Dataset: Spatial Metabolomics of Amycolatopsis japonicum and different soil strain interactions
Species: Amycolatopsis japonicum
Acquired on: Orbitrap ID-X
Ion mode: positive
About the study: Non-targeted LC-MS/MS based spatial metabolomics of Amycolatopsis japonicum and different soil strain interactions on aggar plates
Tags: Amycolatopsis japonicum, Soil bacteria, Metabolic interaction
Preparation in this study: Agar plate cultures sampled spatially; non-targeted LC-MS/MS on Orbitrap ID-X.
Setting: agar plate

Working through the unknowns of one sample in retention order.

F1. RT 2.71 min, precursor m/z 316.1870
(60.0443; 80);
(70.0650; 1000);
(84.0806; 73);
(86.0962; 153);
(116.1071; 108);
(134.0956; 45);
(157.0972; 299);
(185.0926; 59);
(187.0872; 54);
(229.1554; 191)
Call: Tentatively Ser-Pro-Ile, CCC(C)C(NC(=O)C1CCCN1C(=O)C(N)CO)C(=O)O or a related isomer (C14H25N3O5, [M+H]+).
Chance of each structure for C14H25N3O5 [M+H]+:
0.55 Ser-Pro-Ile, CCC(C)C(NC(=O)C1CCCN1C(=O)C(N)CO)C(=O)O
0.10 Ser-Pro-Leu, CC(C)CC(NC(=O)C1CCCN1C(=O)C(N)CO)C(=O)O
0.35 not listed
Peaks:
m/z 60.0443 C2H6NO+
m/z 70.0650 C4H8N+
m/z 84.0806 C5H10N+
m/z 86.0962 C5H12N+
m/z 116.1071 C6H14NO+
m/z 134.0956 C9H12N+
m/z 157.0972 C7H13N2O2+
m/z 185.0926 C8H13N2O3+
m/z 187.0872 C11H11N2O+
m/z 229.1554 C11H21N2O3+

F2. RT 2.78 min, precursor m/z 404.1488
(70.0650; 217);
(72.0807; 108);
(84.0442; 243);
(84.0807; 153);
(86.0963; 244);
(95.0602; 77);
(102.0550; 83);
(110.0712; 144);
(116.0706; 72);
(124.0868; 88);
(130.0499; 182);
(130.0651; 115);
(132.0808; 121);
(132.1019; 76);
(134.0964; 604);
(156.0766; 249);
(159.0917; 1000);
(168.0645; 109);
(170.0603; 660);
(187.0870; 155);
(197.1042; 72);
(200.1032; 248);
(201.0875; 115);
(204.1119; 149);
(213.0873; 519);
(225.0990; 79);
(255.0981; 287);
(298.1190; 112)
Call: Ion formula probably C16H26N3O7S+. Another ion of the same compound would help confirm this.
Peaks:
m/z 70.0650 C4H8N+
m/z 72.0807 C4H10N+
m/z 84.0442 C4H6NO+
m/z 84.0807 C5H10N+
m/z 86.0963 C5H12N+
m/z 95.0602 C5H7N2+
m/z 102.0550 C4H8NO2+
m/z 110.0712 C5H8N3+
m/z 116.0706 C5H10NO2+
m/z 124.0868 C6H10N3+
m/z 130.0499 C5H8NO3+
m/z 130.0651 C9H8N+
m/z 132.0808 C9H10N+
m/z 132.1019 C6H14NO2+
m/z 134.0964 C9H12N+
m/z 156.0766 C6H10N3O2+
m/z 159.0917 C10H11N2+
m/z 168.0645 C8H10NO3+
m/z 170.0603 C11H8NO+
m/z 187.0870 C11H11N2O+
m/z 200.1032 C8H14N3O3+
m/z 201.0875 C8H13N2O4+
m/z 213.0873 C9H13N2O4+
m/z 255.0981 C11H15N2O5+
m/z 298.1190 C16H16N3O3+

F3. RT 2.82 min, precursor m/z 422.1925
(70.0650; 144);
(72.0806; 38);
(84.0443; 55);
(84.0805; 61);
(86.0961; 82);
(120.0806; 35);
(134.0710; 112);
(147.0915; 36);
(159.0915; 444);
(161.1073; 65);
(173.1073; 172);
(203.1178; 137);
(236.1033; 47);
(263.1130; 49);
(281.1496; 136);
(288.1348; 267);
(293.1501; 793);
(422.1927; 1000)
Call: Losses from the precursor: C5H7NO3 to 293.1501. Formula candidates: C20H28N3O7+ 0.62. Top candidate: [M+H]+ of C20H27N3O7. Assuming C20H28N3O7+: fragment formulas: 293.1501 C15H21N2O4+, 288.1348 C15H18N3O3+, 281.1496 C14H21N2O4+, 263.1130 C11H19O7+, 236.1033 C11H14N3O3+, 203.1178 C12H15N2O+, 173.1073 C11H13N2+, 161.1073 C10H13N2+, 159.0915 C10H11N2+, 147.0915 C9H11N2+, 134.0710 C7H8N3+, 120.0806 C8H10N+, 86.0961 C5H12N+, 84.0805 C5H10N+, 84.0443 C4H6NO+, 72.0806 C4H10N+, 70.0650 C4H8N+. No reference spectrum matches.

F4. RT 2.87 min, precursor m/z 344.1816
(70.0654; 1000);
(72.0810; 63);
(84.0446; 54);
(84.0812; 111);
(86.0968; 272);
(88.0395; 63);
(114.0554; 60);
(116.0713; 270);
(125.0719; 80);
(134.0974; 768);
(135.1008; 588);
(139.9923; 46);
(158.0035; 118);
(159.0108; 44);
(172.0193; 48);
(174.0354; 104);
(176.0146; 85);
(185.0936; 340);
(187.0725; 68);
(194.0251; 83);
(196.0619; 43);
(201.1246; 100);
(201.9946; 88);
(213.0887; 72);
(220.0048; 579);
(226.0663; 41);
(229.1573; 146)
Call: Ion formula probably C15H26N3O6+.
Chance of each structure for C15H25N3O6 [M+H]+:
0.21 Asp-Pro-Ile, CCC(C)C(NC(=O)C1CCCN1C(=O)C(N)CC(=O)O)C(=O)O
0.04 Ile-Asp-Pro, CCC(C)C(N)C(=O)NC(CC(=O)O)C(=O)N1CCCC1C(=O)O
0.04 Asp-Leu-Pro, CC(C)CC(NC(=O)C(N)CC(=O)O)C(=O)N1CCCC1C(=O)O
0.03 Leu-Asp-Pro, CC(C)CC(N)C(=O)NC(CC(=O)O)C(=O)N1CCCC1C(=O)O
0.68 not listed
Peaks:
m/z 70.0654 C4H8N+
m/z 72.0810 C4H10N+
m/z 84.0446 C4H6NO+
m/z 84.0812 C5H10N+
m/z 86.0968 C5H12N+
m/z 88.0395 C3H6NO2+
m/z 114.0554 C5H8NO2+
m/z 116.0713 C5H10NO2+
m/z 135.1008 C6H15O3+
m/z 229.1573 C14H19N3+•

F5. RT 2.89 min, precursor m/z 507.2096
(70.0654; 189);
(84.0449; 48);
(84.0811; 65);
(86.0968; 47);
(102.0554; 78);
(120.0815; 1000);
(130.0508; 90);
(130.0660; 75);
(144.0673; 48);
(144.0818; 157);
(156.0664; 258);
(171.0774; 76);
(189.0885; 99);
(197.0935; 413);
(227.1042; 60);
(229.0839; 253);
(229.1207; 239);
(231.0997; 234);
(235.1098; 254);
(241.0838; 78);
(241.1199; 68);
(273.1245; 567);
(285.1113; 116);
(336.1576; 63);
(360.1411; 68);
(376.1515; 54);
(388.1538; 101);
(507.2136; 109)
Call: Small ions: 102.0554 C4H8NO2+, 84.0811 C5H10N+, 70.0654 C4H8N+. Possible markers: 70.0654 (proline immonium). Formula: undetermined. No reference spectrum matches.

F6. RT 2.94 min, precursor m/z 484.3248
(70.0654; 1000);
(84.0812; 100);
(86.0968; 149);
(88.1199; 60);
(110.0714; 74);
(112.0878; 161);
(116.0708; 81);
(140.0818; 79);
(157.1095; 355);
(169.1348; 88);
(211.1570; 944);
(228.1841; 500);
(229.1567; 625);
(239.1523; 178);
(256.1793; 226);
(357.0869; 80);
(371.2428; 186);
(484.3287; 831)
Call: Small ions: 140.0818 C6H10N3O+, 116.0708 C5H10NO2+, 110.0714 C5H8N3+, 86.0968 C5H12N+, 84.0812 C5H10N+, 70.0654 C4H8N+. Possible markers: 70.0654 (proline immonium). Formula candidates: C24H47NNaO7+ 0.37. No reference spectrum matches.

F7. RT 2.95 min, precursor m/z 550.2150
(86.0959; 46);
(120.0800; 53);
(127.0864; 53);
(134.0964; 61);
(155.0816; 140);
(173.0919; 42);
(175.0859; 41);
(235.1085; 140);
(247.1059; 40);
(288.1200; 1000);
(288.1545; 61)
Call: Small ions: 155.0816 C7H11N2O2+, 134.0964 C9H12N+, 127.0864 C6H11N2O+. Formula: undetermined. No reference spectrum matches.

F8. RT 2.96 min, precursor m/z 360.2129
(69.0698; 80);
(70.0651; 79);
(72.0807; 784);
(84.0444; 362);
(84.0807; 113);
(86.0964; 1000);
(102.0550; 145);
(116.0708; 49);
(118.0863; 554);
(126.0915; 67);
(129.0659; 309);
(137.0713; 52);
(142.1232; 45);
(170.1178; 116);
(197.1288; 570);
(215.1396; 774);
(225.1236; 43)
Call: Tentatively Glu-Ile-Val, CCC(C)C(NC(=O)C(N)CCC(=O)O)C(=O)NC(C(=O)O)C(C)C or a related isomer (C16H29N3O6, [M+H]+).
Chance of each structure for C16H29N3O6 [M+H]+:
0.34 Glu-Ile-Val, CCC(C)C(NC(=O)C(N)CCC(=O)O)C(=O)NC(C(=O)O)C(C)C
0.09 Glu-Leu-Val, CC(C)CC(NC(=O)C(N)CCC(=O)O)C(=O)NC(C(=O)O)C(C)C
0.57 not listed
Peaks:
m/z 69.0698 C5H9+
m/z 70.0651 C4H8N+
m/z 72.0807 C4H10N+
m/z 84.0444 C4H6NO+
m/z 84.0807 C5H10N+
m/z 86.0964 C5H12N+
m/z 102.0550 C4H8NO2+
m/z 116.0708 C5H10NO2+
m/z 118.0863 C5H12NO2+
m/z 126.0915 C7H12NO+
m/z 129.0659 C5H9N2O2+
m/z 137.0713 C7H9N2O+
m/z 142.1232 C8H16NO+
m/z 170.1178 C9H16NO2+
m/z 197.1288 C10H17N2O2+
m/z 215.1396 C10H19N2O3+
m/z 225.1236 C11H17N2O3+

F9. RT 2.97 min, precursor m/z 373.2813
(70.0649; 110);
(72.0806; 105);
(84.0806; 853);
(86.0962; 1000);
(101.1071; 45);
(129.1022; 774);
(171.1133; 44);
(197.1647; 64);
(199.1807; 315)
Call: Likely formula C18H36N4O4 ([M+H]+, ion C18H37N4O4+).
Chance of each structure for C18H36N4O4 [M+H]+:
0.08 Lys-Leu-Leu, CC(C)CC(NC(=O)C(CC(C)C)NC(=O)C(N)CCCCN)C(=O)O
0.04 Lys-Leu-Ile, CCC(C)C(NC(=O)C(CC(C)C)NC(=O)C(N)CCCCN)C(=O)O
0.04 Lys-Ile-Leu, CCC(C)C(NC(=O)C(N)CCCCN)C(=O)NC(CC(C)C)C(=O)O
0.04 Lys-Ile-Ile, CCC(C)C(NC(=O)C(NC(=O)C(N)CCCCN)C(C)CC)C(=O)O
0.80 not listed
Peaks:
m/z 70.0649 C4H8N+
m/z 72.0806 C4H10N+
m/z 84.0806 C5H10N+
m/z 86.0962 C5H12N+
m/z 101.1071 C5H13N2+
m/z 129.1022 C6H13N2O+
m/z 171.1133 C8H15N2O2+
m/z 197.1647 C11H21N2O+
m/z 199.1807 C11H23N2O+

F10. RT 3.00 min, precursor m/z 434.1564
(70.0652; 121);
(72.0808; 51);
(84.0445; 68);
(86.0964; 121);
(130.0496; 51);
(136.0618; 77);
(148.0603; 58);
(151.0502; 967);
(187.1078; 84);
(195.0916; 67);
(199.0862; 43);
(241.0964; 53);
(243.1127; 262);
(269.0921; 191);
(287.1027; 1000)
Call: Formula candidates: C20H24N3O8+ 0.67. Top candidate: [M+H]+ of C20H23N3O8. Assuming C20H24N3O8+: fragment formulas: 287.1027 C15H15N2O4+, 269.0921 C15H13N2O3+, 243.1127 C14H15N2O2+, 241.0964 C14H13N2O2+, 199.0862 C12H11N2O+, 195.0916 C13H11N2+, 187.1078 C8H15N2O3+, 151.0502 C7H7N2O2+, 148.0603 C5H10NO4+, 130.0496 C5H8NO3+, 86.0964 C5H12N+, 84.0445 C4H6NO+, 72.0808 C4H10N+, 70.0652 C4H8N+. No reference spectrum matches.

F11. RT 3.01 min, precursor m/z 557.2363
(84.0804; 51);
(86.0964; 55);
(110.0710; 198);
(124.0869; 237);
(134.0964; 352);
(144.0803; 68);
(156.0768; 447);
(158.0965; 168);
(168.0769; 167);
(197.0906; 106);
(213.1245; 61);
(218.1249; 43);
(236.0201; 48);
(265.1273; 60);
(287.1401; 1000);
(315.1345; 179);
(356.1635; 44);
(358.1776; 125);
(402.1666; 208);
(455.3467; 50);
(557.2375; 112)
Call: Small ions: 168.0769 C7H10N3O2+, 158.0965 C11H12N+, 156.0768 C6H10N3O2+, 144.0803 C10H10N+, 134.0964 C9H12N+, 124.0869 C6H10N3+, 110.0710 C5H8N3+, 86.0964 C5H12N+, 84.0804 C5H10N+. Possible markers: 110.0710 (histidine immonium). Formula: undetermined. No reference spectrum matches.

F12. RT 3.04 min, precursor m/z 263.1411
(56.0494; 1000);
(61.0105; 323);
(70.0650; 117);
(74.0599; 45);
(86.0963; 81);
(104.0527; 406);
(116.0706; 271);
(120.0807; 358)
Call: Likely formula C11H22N2O3S ([M+H]+, ion C11H23N2O3S+). Class: Carboxylic acids and derivatives.
Chance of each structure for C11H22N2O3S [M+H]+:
0.30 methionylisoleucine, CCC(C)C(NC(=O)C(N)CCSC)C(=O)O
0.17 Met-Leu, CSCCC(N)C(=O)NC(CC(C)C)C(=O)O
0.53 not listed
Peaks:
m/z 56.0494 C3H6N+
m/z 61.0105 C2H5S+
m/z 70.0650 C4H8N+
m/z 74.0599 C3H8NO+
m/z 86.0963 C5H12N+
m/z 104.0527 C4H10NS+
m/z 116.0706 C5H10NO2+
m/z 120.0807 C8H10N+

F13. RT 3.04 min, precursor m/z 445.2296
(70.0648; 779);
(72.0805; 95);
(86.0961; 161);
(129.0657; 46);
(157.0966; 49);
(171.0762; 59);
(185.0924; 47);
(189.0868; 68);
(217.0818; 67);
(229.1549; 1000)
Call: Likely formula C19H32N4O8 ([M+H]+, ion C19H33N4O8+).
Peaks:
m/z 70.0648 C4H8N+
m/z 72.0805 C4H10N+
m/z 86.0961 C5H12N+
m/z 129.0657 C5H9N2O2+
m/z 157.0966 C7H13N2O2+
m/z 171.0762 C7H11N2O3+
m/z 185.0924 C8H13N2O3+
m/z 189.0868 C7H13N2O4+
m/z 217.0818 C8H13N2O5+
m/z 229.1549 C11H21N2O3+

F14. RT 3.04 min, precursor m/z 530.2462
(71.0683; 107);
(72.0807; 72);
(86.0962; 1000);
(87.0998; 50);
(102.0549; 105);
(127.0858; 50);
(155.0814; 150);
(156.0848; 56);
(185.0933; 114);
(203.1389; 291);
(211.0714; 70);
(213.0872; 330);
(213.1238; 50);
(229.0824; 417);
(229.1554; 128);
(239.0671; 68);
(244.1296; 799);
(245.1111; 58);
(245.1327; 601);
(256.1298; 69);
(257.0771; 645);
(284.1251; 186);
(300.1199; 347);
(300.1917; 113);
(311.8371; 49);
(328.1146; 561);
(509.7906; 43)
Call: Ion formula probably C22H36N5O10+.
Peaks:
m/z 72.0807 C4H10N+
m/z 86.0962 C5H12N+
m/z 102.0549 C4H8NO2+
m/z 127.0858 C6H11N2O+
m/z 155.0814 C7H11N2O2+
m/z 203.1389 C9H19N2O3+
m/z 211.0714 C9H11N2O4+
m/z 213.0872 C9H13N2O4+
m/z 213.1238 C10H17N2O3+
m/z 229.0824 C9H13N2O5+
m/z 229.1554 C11H21N2O3+
m/z 244.1296 C10H18N3O4+
m/z 245.1327 C19H17+
m/z 256.1298 C11H18N3O4+
m/z 257.0771 C10H13N2O6+
m/z 300.1917 C14H26N3O4+
m/z 328.1146 C13H18N3O7+

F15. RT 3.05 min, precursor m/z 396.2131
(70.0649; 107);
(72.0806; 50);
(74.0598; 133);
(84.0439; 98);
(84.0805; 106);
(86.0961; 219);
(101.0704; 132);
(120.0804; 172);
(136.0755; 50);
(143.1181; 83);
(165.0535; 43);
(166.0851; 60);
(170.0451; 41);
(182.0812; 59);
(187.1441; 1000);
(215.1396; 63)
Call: Likely formula C19H29N3O6 ([M+H]+, ion C19H30N3O6+). Class: Polypeptides.
Chance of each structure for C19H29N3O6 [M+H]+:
0.27 Thr-Leu-Tyr, CC(C)CC(NC(=O)C(N)C(C)O)C(=O)NC(Cc1ccc(O)cc1)C(=O)O
0.11 Thr-Ile-Tyr, CCC(C)C(NC(=O)C(N)C(C)O)C(=O)NC(Cc1ccc(O)cc1)C(=O)O
0.62 not listed
Peaks:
m/z 70.0649 C4H8N+
m/z 72.0806 C4H10N+
m/z 74.0598 C3H8NO+
m/z 84.0439 C4H6NO+
m/z 84.0805 C5H10N+
m/z 86.0961 C5H12N+
m/z 101.0704 C4H9N2O+
m/z 120.0804 C8H10N+
m/z 136.0755 C8H10NO+
m/z 143.1181 C7H15N2O+
m/z 170.0451 C7H8NO4+
m/z 182.0812 C9H12NO3+
m/z 187.1441 C9H19N2O2+
m/z 215.1396 C10H19N2O3+

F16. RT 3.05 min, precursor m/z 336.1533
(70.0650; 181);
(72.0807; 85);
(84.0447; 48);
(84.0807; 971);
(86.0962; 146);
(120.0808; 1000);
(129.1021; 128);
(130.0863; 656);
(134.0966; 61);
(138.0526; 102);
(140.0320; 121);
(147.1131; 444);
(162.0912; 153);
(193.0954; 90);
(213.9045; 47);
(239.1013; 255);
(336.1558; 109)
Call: Likely formula C14H23N3O5 ([M+Na]+, ion C14H23N3NaO5+). A better scan would help confirm this.
Peaks:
m/z 70.0650 C4H8N+
m/z 72.0807 C4H10N+
m/z 84.0447 C4H6NO+
m/z 84.0807 C5H10N+
m/z 86.0962 C5H12N+
m/z 120.0808 C8H10N+
m/z 129.1021 C6H13N2O+
m/z 130.0863 C6H12NO2+
m/z 134.0966 C9H12N+
m/z 138.0526 C5H9NNaO2+
m/z 140.0320 C4H7NNaO3+
m/z 147.1131 C6H15N2O2+
m/z 162.0912 C10H12NO+
m/z 193.0954 C8H14N2NaO2+
m/z 336.1558 C14H23N3NaO5+ precursor

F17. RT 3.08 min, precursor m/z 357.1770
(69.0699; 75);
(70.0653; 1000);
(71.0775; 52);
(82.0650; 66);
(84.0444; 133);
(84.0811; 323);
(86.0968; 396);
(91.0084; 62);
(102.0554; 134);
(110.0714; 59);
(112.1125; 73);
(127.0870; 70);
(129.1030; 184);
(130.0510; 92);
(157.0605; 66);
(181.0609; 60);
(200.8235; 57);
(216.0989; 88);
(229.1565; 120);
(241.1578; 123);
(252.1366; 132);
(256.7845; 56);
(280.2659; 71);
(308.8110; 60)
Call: Small ions: 157.0605 C6H9N2O3+, 127.0870 C6H11N2O+, 112.1125 C7H14N+, 110.0714 C5H8N3+, 102.0554 C4H8NO2+, 86.0968 C5H12N+, 84.0811 C5H10N+, 84.0444 C4H6NO+, 82.0650 C5H8N+, 70.0653 C4H8N+, 69.0699 C5H9+. Possible markers: 86.0968 (leucine or isoleucine immonium), 84.0811 (lysine or pipecolate immonium), 70.0653 (proline immonium). Formula candidates: C15H25N4O6+ 0.08. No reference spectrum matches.

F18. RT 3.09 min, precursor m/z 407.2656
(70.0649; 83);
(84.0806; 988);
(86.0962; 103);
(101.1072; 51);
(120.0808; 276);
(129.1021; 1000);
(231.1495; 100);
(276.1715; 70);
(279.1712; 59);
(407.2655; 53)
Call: Tentatively Lys-Phe-Leu, CC(C)CC(NC(=O)C(Cc1ccccc1)NC(=O)C(N)CCCCN)C(=O)O or a related isomer (C21H34N4O4, [M+H]+). Class: Polypeptides.
Chance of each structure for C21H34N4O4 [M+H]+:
0.08 Lys-Phe-Leu, CC(C)CC(NC(=O)C(Cc1ccccc1)NC(=O)C(N)CCCCN)C(=O)O
0.05 Lys-Phe-Ile, CCC(C)C(NC(=O)C(Cc1ccccc1)NC(=O)C(N)CCCCN)C(=O)O
0.87 not listed
Peaks:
m/z 70.0649 C4H8N+
m/z 84.0806 C5H10N+
m/z 86.0962 C5H12N+
m/z 101.1072 C5H13N2+
m/z 120.0808 C8H10N+
m/z 129.1021 C6H13N2O+
m/z 231.1495 C14H19N2O+
m/z 279.1712 C15H23N2O3+
m/z 407.2655 C21H35N4O4+ precursor

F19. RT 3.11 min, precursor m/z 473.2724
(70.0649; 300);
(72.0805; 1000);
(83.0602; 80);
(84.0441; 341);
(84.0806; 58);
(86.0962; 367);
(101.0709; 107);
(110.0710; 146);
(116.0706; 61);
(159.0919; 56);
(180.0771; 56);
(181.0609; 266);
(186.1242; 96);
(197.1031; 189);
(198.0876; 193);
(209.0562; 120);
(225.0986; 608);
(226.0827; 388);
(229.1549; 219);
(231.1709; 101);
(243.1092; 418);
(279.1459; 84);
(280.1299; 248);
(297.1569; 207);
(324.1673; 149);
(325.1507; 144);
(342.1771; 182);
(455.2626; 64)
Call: Small ions: 159.0919 C10H11N2+, 116.0706 C5H10NO2+, 110.0710 C5H8N3+, 101.0709 C4H9N2O+, 86.0962 C5H12N+, 84.0806 C5H10N+, 84.0441 C4H6NO+, 83.0602 C4H7N2+, 72.0805 C4H10N+, 70.0649 C4H8N+. Possible markers: 86.0962 (leucine or isoleucine immonium), 84.0441 (glutamate or glutamine fragment), 70.0649 (proline immonium). Formula candidates: C20H37N6O7+ 0.34. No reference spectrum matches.
